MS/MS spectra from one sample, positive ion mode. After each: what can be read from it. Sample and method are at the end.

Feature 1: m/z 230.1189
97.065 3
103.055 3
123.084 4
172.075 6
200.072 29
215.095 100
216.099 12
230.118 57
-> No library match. Formula candidates: C14H16NO2+, score 0.75. The first would be C14H15NO2 as [M+H]+. RT = 0.8 min

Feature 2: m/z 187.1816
69.072 8
84.959 7
85.066 13 C5H9O+
86.098 100 C5H12N+
95.086 7 C7H11+ (loss of C3H12N2O)
123.080 5
125.058 5
170.155 11 C10H20NO+ (loss of NH3)
-> C10H23N2O+; most likely C10H22N2O as [M+H]+. No structure assigned. This scan alone may not settle the call. (p = 0.87). RT = 1.2 min

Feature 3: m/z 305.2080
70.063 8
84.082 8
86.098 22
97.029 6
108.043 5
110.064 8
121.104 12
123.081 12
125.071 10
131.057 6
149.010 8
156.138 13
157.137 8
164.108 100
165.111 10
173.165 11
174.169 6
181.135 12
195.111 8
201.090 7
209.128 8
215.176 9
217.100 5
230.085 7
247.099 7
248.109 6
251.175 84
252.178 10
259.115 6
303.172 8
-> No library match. Formula candidates: C14H29N2O5+, score 0.20. Small ions: 97.029 C5H5O2+, 86.098 C5H12N+, 84.082 C5H10N+. RT = 0.7 min

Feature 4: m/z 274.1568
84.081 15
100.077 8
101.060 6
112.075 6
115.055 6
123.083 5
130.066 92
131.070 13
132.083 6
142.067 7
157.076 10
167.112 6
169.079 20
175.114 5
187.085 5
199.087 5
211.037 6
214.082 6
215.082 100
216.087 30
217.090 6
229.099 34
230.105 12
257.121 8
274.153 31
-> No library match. Formula candidates: C15H20N3O2+, score 0.08. Neutral losses: C2H7N to 229.099. Small ions: 130.066 C9H8N+, 115.055 C9H7+, 84.081 C5H10N+. RT = 3.2 min

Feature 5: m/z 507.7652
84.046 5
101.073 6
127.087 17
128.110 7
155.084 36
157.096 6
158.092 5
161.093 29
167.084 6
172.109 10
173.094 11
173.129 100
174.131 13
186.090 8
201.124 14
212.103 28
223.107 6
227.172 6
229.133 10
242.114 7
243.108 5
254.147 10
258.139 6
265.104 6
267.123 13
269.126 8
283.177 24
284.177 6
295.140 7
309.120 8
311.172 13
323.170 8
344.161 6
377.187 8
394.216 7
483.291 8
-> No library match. No formula scored well. Small ions: 172.109 C7H14N3O2+, 161.093 C6H13N2O3+. RT = 3.4 min

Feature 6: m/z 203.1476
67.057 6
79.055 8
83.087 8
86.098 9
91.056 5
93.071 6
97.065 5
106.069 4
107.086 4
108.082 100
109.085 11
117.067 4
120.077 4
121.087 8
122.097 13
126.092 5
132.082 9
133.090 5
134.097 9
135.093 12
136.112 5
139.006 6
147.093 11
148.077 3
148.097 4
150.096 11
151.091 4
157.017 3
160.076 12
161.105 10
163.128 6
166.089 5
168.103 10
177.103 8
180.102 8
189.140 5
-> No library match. No formula scored well. Small ions: 83.087 C6H11+. RT = 3.6 min

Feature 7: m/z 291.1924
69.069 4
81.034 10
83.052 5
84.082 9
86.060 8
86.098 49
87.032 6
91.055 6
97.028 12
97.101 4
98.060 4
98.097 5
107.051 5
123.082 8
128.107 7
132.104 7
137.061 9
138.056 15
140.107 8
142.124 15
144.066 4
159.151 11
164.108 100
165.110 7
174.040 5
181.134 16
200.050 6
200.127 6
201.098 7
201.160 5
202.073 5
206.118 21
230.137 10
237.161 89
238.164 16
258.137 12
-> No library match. No formula scored well. Neutral losses: 3 H2O to 237.161, C5H8O4 to 159.151. Small ions: 159.151 C8H19N2O+, 142.124 C8H16NO+, 91.055 C7H7+, 86.060 C4H8NO+, 84.082 C5H10N+, 81.034 C5H5O+. RT = 0.4 min

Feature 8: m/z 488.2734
72.081 7 C4H10N+
86.098 16 C5H12N+
102.055 12 C4H8NO2+
113.069 6
129.101 5
132.103 15 C6H14NO2+
133.105 9
141.067 10 C6H9N2O2+
143.119 100 C7H15N2O+
144.122 11
149.096 8
152.106 6
159.077 5 C6H11N2O3+
169.062 11 C7H9N2O3+
171.113 44
172.119 8
187.071 12 C5H9N5O3+•
189.126 41
201.127 7
205.086 6
215.137 5
223.141 5 C7H19N4O4+
227.138 6 C6H19N4O5+
229.116 9 C5H17N4O6+
237.112 16
254.151 7 C12H20N3O3+
255.155 5
267.131 5 C8H19N4O6+
271.102 5
286.140 11
300.159 27
311.137 5 C13H19N4O5+
318.171 11 C18H24NO4+
323.117 5
485.196 6
486.219 6
-> C21H38N5O8+; most likely C21H37N5O8 as [M+H]+. No structure assigned. (p = 0.81). RT = 3.2 min

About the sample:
Study organism: Homo sapiens
Instrument: maXis
Study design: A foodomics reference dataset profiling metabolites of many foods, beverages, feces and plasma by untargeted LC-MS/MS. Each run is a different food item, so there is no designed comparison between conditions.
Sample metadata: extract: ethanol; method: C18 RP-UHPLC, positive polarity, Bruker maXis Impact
Dataset: CIAO C18-LC-MS/MS Positive Polarity
MassIVE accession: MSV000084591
